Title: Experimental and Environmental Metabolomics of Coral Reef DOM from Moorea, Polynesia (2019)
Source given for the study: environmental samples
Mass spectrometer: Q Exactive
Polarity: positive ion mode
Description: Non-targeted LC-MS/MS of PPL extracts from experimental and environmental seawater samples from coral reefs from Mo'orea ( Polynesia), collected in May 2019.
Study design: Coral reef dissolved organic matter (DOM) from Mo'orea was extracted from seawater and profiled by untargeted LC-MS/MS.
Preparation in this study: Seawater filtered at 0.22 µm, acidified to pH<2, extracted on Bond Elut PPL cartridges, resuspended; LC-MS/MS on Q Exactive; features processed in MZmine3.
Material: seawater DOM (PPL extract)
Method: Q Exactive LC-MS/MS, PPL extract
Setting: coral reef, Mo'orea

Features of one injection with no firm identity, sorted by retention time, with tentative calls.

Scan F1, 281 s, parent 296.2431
1) 77.022 = 4%
2) 99.080 = 4%
3) 109.065 = 3%
4) 115.075 = 7% [C6H11O2+]
5) 117.091 = 95% [C6H13O2+]
6) 135.102 = 5% [C6H15O3+]
7) 175.133 = 23%
8) 193.143 = 4% [C9H21O4+]
9) 233.175 = 4%
10) 251.185 = 100% [C12H27O5+ (C2H7N lost)]
11) 261.112 = 3%
12) 278.142 = 4%
13) 279.124 = 4%
Result: Tentatively CCOCC(C)OCC(C)OCC(C)OCC(C)O (C14H30O5, [M+NH4]+). Class: Organooxygen compounds. (p = 0.61).
Candidates for C14H30O5 [M+NH4]+, with the chance of each: CCOCC(C)OCC(C)OCC(C)OCC(C)O, p=0.61; 2-[2-[2-(2-ethoxypropoxy)propoxy]propoxy]propan-1-ol, CCOC(C)COC(C)COC(C)COC(C)CO, p=0.06; something else, p=0.33

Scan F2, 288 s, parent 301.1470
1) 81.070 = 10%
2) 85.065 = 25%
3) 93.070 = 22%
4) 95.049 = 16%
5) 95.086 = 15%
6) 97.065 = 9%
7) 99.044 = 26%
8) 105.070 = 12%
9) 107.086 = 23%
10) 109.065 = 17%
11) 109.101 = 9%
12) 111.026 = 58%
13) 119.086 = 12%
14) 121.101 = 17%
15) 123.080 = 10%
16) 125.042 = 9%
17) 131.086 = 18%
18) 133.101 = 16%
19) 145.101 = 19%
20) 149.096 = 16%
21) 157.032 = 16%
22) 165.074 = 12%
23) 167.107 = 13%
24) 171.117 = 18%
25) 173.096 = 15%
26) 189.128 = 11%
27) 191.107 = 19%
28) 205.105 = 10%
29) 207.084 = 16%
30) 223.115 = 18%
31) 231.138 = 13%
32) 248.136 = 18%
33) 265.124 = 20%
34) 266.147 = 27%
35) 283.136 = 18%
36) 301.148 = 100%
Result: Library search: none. Formula: undetermined. Mass differences fit H2O to 283.136. Low-mass fragments fit 171.117 C13H15+, 167.107 C10H15O2+, 149.096 C10H13O+, 145.101 C11H13+, 131.086 C10H11+, 119.086 C9H11+, 109.101 C8H13+, 109.065 C7H9O+, 107.086 C8H11+, 105.070 C8H9+, 99.044 C5H7O2+, 97.065 C6H9O+, 95.086 C7H11+, 95.049 C6H7O+, 93.070 C7H9+, 85.065 C5H9O+, 81.070 C6H9+.

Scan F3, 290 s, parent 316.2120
1) 95.049 = 27% [C6H7O+]
2) 99.044 = 56% [C5H7O2+]
3) 101.060 = 10% [C5H9O2+]
4) 109.065 = 19% [C7H9O+]
5) 111.080 = 10% [C7H11O+]
6) 123.080 = 12%
7) 125.060 = 17% [C7H9O2+]
8) 127.075 = 9% [C7H11O2+]
9) 135.081 = 12% [C9H11O+]
10) 139.075 = 13% [C8H11O2+]
11) 141.091 = 12% [C8H13O2+]
12) 151.075 = 8% [C9H11O2+]
13) 153.091 = 17% [C9H13O2+]
14) 157.101 = 8% [C12H13+]
15) 161.096 = 10% [C11H13O+]
16) 163.075 = 10% [C10H11O2+]
17) 165.091 = 25% [C10H13O2+]
18) 167.107 = 8% [C10H15O2+]
19) 175.112 = 14%
20) 177.091 = 8%
21) 181.086 = 16%
22) 183.102 = 30% [C10H15O3+]
23) 193.122 = 14%
24) 199.096 = 12% [C10H15O4+]
25) 203.107 = 19% [C13H15O2+]
26) 217.123 = 20% [C14H17O2+ (C2H13NO3 lost)]
27) 221.117 = 35% [C13H17O3+ (C3H13NO2 lost)]
28) 223.097 = 16%
29) 235.133 = 21% [C14H19O3+ (C2H11NO2 lost)]
30) 245.118 = 26%
31) 253.144 = 17% [C14H21O4+ (C2H9NO lost)]
32) 263.128 = 69%
33) 271.155 = 12% [C14H23O5+ (C2H7N lost)]
34) 281.139 = 100%
35) 299.151 = 18%
36) 316.214 = 16% [C16H30NO5+ precursor]
Result: Ion formula probably C16H30NO5+. This scan alone may not settle the call. (p = 0.83).
Candidates for C16H26O5 [M+NH4]+, with the chance of each: Artemether, COC1OC2OC3(C)CCC4C(C)CCC(C1C)C24OO3, p=0.17; something else, p=0.83

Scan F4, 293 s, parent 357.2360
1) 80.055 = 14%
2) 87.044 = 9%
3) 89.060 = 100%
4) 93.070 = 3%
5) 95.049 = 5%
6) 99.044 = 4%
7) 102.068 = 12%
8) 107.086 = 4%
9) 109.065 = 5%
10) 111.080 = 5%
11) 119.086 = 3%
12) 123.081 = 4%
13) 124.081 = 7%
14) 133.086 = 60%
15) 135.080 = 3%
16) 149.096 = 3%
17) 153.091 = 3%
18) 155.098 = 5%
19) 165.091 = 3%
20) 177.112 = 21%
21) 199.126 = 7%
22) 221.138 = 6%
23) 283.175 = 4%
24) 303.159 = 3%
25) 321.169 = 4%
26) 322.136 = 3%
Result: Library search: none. Formula: undetermined. Low-mass fragments fit 109.065 C7H9O+, 89.060 C4H9O2+, 87.044 C4H7O2+.

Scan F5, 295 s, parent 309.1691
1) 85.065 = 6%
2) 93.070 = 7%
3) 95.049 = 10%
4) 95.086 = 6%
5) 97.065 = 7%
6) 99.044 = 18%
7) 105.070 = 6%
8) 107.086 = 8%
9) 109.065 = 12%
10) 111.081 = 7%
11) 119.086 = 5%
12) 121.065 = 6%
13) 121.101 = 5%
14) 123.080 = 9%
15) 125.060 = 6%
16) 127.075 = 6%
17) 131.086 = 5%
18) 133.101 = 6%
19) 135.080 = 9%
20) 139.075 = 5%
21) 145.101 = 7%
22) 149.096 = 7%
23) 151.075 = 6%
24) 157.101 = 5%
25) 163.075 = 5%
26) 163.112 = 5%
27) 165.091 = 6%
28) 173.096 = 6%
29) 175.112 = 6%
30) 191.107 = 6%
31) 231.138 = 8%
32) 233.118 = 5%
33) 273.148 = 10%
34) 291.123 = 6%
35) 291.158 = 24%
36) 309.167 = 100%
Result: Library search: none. Formula: undetermined. Mass differences fit H2O to 291.158, 2 H2O to 273.148, C6H10O4 to 163.112. Low-mass fragments fit 165.091 C10H13O2+, 163.112 C11H15O+, 157.101 C12H13+, 151.075 C9H11O2+, 149.096 C10H13O+, 145.101 C11H13+, 139.075 C8H11O2+, 135.080 C9H11O+, 131.086 C10H11+, 127.075 C7H11O2+, 125.060 C7H9O2+, 121.065 C8H9O+, 119.086 C9H11+, 111.081 C7H11O+, 109.065 C7H9O+, 107.086 C8H11+, 105.070 C8H9+, 99.044 C5H7O2+, 97.065 C6H9O+, 95.086 C7H11+, 95.049 C6H7O+, 93.070 C7H9+, 85.065 C5H9O+.

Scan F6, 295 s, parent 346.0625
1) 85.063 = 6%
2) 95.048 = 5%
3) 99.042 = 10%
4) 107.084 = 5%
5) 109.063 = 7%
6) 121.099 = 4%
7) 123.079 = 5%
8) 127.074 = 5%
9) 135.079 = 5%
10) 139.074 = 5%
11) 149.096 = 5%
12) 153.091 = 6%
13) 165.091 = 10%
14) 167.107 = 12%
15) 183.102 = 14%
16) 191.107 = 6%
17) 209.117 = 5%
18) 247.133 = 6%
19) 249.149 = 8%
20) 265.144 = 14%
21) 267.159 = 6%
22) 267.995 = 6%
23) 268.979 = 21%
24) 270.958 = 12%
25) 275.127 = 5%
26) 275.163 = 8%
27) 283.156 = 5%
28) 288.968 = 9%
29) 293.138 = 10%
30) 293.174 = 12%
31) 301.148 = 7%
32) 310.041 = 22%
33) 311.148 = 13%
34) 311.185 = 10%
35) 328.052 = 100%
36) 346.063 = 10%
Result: Likely metal adduct ion. (p = 0.52)

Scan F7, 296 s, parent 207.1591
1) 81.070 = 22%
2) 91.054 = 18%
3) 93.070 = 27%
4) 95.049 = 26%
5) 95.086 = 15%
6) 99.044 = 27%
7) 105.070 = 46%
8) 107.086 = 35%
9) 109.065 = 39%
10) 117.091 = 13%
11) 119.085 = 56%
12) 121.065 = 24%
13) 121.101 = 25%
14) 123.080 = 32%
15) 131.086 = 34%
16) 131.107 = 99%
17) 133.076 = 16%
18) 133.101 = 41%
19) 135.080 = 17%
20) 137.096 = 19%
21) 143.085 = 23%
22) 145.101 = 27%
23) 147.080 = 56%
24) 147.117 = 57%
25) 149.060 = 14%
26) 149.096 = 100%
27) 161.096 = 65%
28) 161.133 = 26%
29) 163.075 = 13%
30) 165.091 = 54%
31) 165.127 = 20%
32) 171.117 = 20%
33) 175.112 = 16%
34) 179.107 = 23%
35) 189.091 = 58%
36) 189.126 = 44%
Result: Ion C10H23O4+, likely [M+H]+ of C10H22O4; structure open.

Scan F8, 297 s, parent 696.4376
1) 87.044 = 19% [C4H7O2+]
2) 89.060 = 100% [C4H9O2+ (piece *CCOCCO)]
3) 131.070 = 5% [C6H11O3+]
4) 133.086 = 60%
5) 175.098 = 3%
6) 177.112 = 15% [C8H17O4+ (piece *CCOCCOCCOCCO)]
Result: [M+NH4]+ of C30H62O16, probably HO-PEG15-OH, OCCOCCOCCOCCOCCOCCOCCOCCOCCOCCOCCOCCOCCOCCOCCO. Class: Organooxygen compounds. (p = 0.89).
Candidates for C30H62O16 [M+NH4]+, with the chance of each: HO-PEG15-OH, OCCOCCOCCOCCOCCOCCOCCOCCOCCOCCOCCOCCOCCOCCOCCO, p=0.89; something else, p=0.11

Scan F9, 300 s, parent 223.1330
1) 81.070 = 11% [C6H9+]
2) 93.070 = 17% [C7H9+]
3) 95.049 = 35% [C6H7O+]
4) 95.086 = 14% [C7H11+]
5) 99.044 = 40% [C5H7O2+]
6) 105.070 = 25% [C8H9+]
7) 107.086 = 18% [C8H11+]
8) 109.065 = 30% [C7H9O+]
9) 119.086 = 24% [C9H11+]
10) 121.065 = 15% [C8H9O+]
11) 121.101 = 19%
12) 123.044 = 35% [C7H7O2+]
13) 123.080 = 24%
14) 125.060 = 12% [C7H9O2+ (C6H10O lost)]
15) 133.101 = 10%
16) 135.081 = 16% [C9H11O+ (C4H8O2 lost)]
17) 135.117 = 11% [C10H15+ (C3H4O3 lost)]
18) 137.096 = 13% [C9H13O+ (C4H6O2 lost)]
19) 139.075 = 10% [C8H11O2+ (C5H8O lost)]
20) 145.101 = 41% [C11H13+ (C2H6O3 lost)]
21) 147.080 = 40% [C10H11O+ (C3H8O2 lost)]
22) 149.096 = 11% [C10H13O+ (C3H6O2 lost)]
23) 159.117 = 26% [C12H15+ (CH2O2 + H2O lost)]
24) 161.096 = 11% [C11H13O+ (C2H6O2 lost)]
25) 163.075 = 17% [C10H11O2+ (C3H8O lost)]
26) 163.112 = 53% [C11H15O+ (C2H4O2 lost)]
27) 165.091 = 46% [C10H13O2+ (C3H6O lost)]
28) 177.091 = 12% [C11H13O2+ (C2H6O lost)]
29) 177.127 = 12% [C12H17O+ (CH2O2 lost)]
30) 177.139 = 39%
31) 181.086 = 54% [C10H13O3+ (C3H6 lost)]
32) 187.111 = 28% [C13H15O+ (2 H2O lost)]
33) 205.088 = 12%
34) 205.120 = 53%
35) 205.134 = 100%
36) 223.130 = 43%
Result: Ion C13H19O3+, likely [M+H]+ of C13H18O3; structure open. (p = 0.78)

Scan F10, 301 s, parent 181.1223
1) 79.054 = 10% [C6H7+]
2) 81.070 = 17% [C6H9+]
3) 83.086 = 5% [C6H11+ (C5H6O2 lost)]
4) 84.089 = 7%
5) 85.065 = 6% [C5H9O+ (C6H8O lost)]
6) 89.060 = 42%
7) 90.063 = 38%
8) 91.054 = 5% [C7H7+ (C4H10O2 lost)]
9) 93.070 = 31% [C7H9+ (C4H8O2 lost)]
10) 95.049 = 17% [C6H7O+ (C5H10O lost)]
11) 95.086 = 16% [C7H11+ (C4H6O2 lost)]
12) 97.065 = 8% [C6H9O+ (C5H8O lost)]
13) 99.044 = 6% [C5H7O2+ (C6H10 lost)]
14) 101.096 = 7% [C6H13O+ (C5H4O lost)]
15) 102.099 = 17%
16) 105.070 = 25% [C8H9+ (C3H8O2 lost)]
17) 107.070 = 29%
18) 107.086 = 18% [C8H11+ (C3H6O2 lost)]
19) 108.074 = 27%
20) 109.065 = 29% [C7H9O+ (C4H8O lost)]
21) 111.081 = 9% [C7H11O+ (C4H6O lost)]
22) 119.085 = 6% [C9H11+ (C2H6O2 lost)]
23) 121.065 = 10% [C8H9O+ (C3H8O lost)]
24) 121.101 = 64%
25) 123.044 = 15% [C7H7O2+ (C4H10 lost)]
26) 123.080 = 100%
27) 135.080 = 16% [C9H11O+ (C2H6O lost)]
28) 135.117 = 13% [C10H15+ (CH2O2 lost)]
29) 137.060 = 6% [C8H9O2+ (C3H8 lost)]
30) 139.075 = 15% [C8H11O2+ (C3H6 lost)]
31) 139.112 = 7% [C9H15O+ (C2H2O lost)]
32) 145.101 = 25% [C11H13+ (2 H2O lost)]
33) 163.075 = 15%
34) 163.112 = 29% [C11H15O+ (H2O lost)]
35) 164.136 = 32%
36) 181.122 = 21% [C11H17O2+ precursor]
Result: Ion C11H17O2+, likely [M+H]+ of C11H16O2; structure open. (p = 0.90)

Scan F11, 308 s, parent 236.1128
1) 101.060 = 14% [C5H9O2+]
2) 102.063 = 11%
3) 117.055 = 3%
4) 159.065 = 100% [C7H11O4+ (C2H7NO2 lost)]
Result: [M+NH4]+ of C9H14O6, probably triacetin, CC(=O)OCC(COC(C)=O)OC(C)=O. (p = 0.73).
Candidates for C9H14O6 [M+NH4]+, with the chance of each: triacetin, CC(=O)OCC(COC(C)=O)OC(C)=O, p=0.73; 1,1-diacetyloxypropan-2-yl acetate, CC(=O)OC(C)C(OC(C)=O)OC(C)=O, p=0.06; something else, p=0.21

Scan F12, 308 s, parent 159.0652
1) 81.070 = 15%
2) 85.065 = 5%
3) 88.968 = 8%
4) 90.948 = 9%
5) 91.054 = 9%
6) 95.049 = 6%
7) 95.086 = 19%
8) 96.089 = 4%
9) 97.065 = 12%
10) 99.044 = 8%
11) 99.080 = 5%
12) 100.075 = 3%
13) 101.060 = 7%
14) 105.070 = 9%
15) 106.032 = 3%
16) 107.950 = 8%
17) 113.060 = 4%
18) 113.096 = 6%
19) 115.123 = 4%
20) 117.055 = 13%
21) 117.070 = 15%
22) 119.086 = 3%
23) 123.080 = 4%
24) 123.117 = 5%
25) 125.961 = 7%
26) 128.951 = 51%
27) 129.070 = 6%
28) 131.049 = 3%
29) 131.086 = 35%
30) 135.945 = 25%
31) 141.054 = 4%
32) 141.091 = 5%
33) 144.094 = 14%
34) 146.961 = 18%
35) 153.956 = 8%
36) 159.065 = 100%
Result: Ion formula probably C7H11O4+. May be an in-source fragment.

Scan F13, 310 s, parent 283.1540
1) 93.070 = 16% [C7H9+]
2) 95.049 = 12% [C6H7O+]
3) 95.086 = 12% [C7H11+]
4) 99.044 = 29% [C5H7O2+]
5) 107.085 = 13% [C8H11+]
6) 109.065 = 12% [C7H9O+]
7) 111.080 = 13% [C7H11O+]
8) 121.101 = 18%
9) 123.080 = 13%
10) 133.101 = 11%
11) 135.080 = 11% [C9H11O+]
12) 137.096 = 11% [C9H13O+]
13) 145.101 = 18% [C11H13+]
14) 147.080 = 10% [C10H11O+]
15) 147.117 = 10% [C11H15+]
16) 149.096 = 19% [C10H13O+]
17) 159.117 = 12% [C12H15+]
18) 163.112 = 12% [C11H15O+]
19) 165.091 = 17% [C10H13O2+]
20) 171.117 = 23% [C13H15+]
21) 173.096 = 22% [C12H13O+]
22) 183.102 = 22% [C10H15O3+]
23) 187.112 = 13% [C13H15O+ (C2H8O4 lost)]
24) 187.148 = 13% [C14H19+ (CH4O5 lost)]
25) 189.127 = 46% [C13H17O+ (C2H6O4 lost)]
26) 201.164 = 11%
27) 205.123 = 14% [C13H17O2+ (C2H6O3 lost)]
28) 205.159 = 31% [C14H21O+ (CH2O4 lost)]
29) 211.148 = 12%
30) 219.174 = 21%
31) 223.133 = 14% [C13H19O3+ (C2H4O2 lost)]
32) 229.159 = 34%
33) 247.133 = 17% [C15H19O3+ (2 H2O lost)]
34) 247.169 = 24%
35) 265.144 = 22% [C15H21O4+ (H2O lost)]
36) 265.180 = 100%
Result: Ion C15H23O5+, likely [M+H]+ of C15H22O5; structure open. (p = 0.87)

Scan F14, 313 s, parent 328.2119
1) 95.049 = 41% [C6H7O+]
2) 95.086 = 25% [C7H11+]
3) 99.044 = 48% [C5H7O2+]
4) 107.086 = 21% [C8H11+]
5) 109.065 = 39% [C7H9O+]
6) 111.080 = 21% [C7H11O+]
7) 123.080 = 22%
8) 127.075 = 33% [C7H11O2+]
9) 133.101 = 21%
10) 135.080 = 41% [C9H11O+]
11) 139.075 = 26% [C8H11O2+]
12) 147.080 = 21% [C10H11O+]
13) 149.096 = 22% [C10H13O+]
14) 153.091 = 30% [C9H13O2+]
15) 165.091 = 26% [C10H13O2+]
16) 167.107 = 22% [C10H15O2+]
17) 171.117 = 21% [C13H15+]
18) 173.096 = 21% [C12H13O+]
19) 175.112 = 31% [C12H15O+]
20) 189.127 = 28%
21) 193.122 = 21% [C12H17O2+]
22) 217.122 = 24% [C14H17O2+]
23) 229.123 = 22% [C15H17O2+ (C2H13NO3 lost)]
24) 233.118 = 25% [C14H17O3+ (C3H13NO2 lost)]
25) 235.133 = 32% [C14H19O3+ (C3H11NO2 lost)]
26) 247.133 = 36% [C15H19O3+ (C2H11NO2 lost)]
27) 257.117 = 21%
28) 257.154 = 21% [C17H21O2+ (H9NO3 lost)]
29) 265.144 = 27% [C15H21O4+ (C2H9NO lost)]
30) 265.180 = 51% [C16H25O3+ (CH5NO2 lost)]
31) 275.128 = 61%
32) 275.164 = 45% [C17H23O3+ (2 H2O + NH3 lost)]
33) 283.190 = 100% [C16H27O4+ (CH3NO lost)]
34) 293.139 = 92%
35) 293.175 = 50% [C17H25O4+ (H2O + NH3 lost)]
36) 311.149 = 51%
Result: Ion C17H30NO5+, likely [M+NH4]+ of C17H26O5; structure open. This scan alone may not settle the call. (p = 0.77)

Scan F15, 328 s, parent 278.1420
1) 81.070 = 8% [C6H9+]
2) 93.070 = 8% [C7H9+]
3) 95.085 = 4%
4) 105.070 = 26% [C8H9+]
5) 107.085 = 5% [C8H11+]
6) 109.101 = 35% [C8H13+]
7) 113.060 = 14% [C6H9O2+]
8) 119.085 = 26% [C9H11+]
9) 121.101 = 55%
10) 133.101 = 3%
11) 135.117 = 9% [C10H15+]
12) 161.132 = 86%
13) 179.143 = 14% [C12H19O+ (H5NO3S lost)]
14) 201.094 = 20% [C10H17O2S+ (C2H7NO2 lost)]
15) 243.105 = 18% [C12H19O3S+ (H2O + NH3 lost)]
16) 261.115 = 100% [C12H21O4S+ (NH3 lost)]
Result: Ion C12H24NO4S+, likely [M+NH4]+ of C12H20O4S; structure open. (p = 0.87)

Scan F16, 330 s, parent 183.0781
1) 93.070 = 9%
2) 95.086 = 6%
3) 97.065 = 5% [C6H9O+ (H7O3P lost)]
4) 98.984 = 100% [H4O4P+ (C6H12 lost)]
5) 99.044 = 5%
6) 107.085 = 6%
7) 119.086 = 6%
8) 123.080 = 20%
9) 125.060 = 5%
10) 127.015 = 37% [C2H8O4P+ (C4H8 lost)]
11) 133.101 = 4%
12) 137.096 = 5%
13) 147.080 = 4%
14) 155.047 = 12% [C4H12O4P+ (C2H4 lost)]
15) 165.091 = 8%
Result: Tentatively Triethyl phosphate, CCOP(=O)(OCC)OCC or a related isomer (C6H15O4P, [M+H]+). This scan alone may not settle the call. (p = 0.69).
Candidates for C6H15O4P [M+H]+, with the chance of each: Triethyl phosphate, CCOP(=O)(OCC)OCC, p=0.45; something else, p=0.55
